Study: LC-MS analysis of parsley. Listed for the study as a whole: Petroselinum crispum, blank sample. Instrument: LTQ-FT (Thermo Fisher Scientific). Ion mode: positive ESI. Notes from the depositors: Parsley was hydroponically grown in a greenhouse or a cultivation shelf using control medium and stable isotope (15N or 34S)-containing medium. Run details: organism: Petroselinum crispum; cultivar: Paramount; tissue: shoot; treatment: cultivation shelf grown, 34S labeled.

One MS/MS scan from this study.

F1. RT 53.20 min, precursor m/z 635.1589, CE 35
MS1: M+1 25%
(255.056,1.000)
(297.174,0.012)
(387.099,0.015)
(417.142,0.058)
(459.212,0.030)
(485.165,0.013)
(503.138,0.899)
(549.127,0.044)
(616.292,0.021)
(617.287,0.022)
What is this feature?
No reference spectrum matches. Formula candidates: C21H37N2O16P2+ (score 0.10, explains 91%).
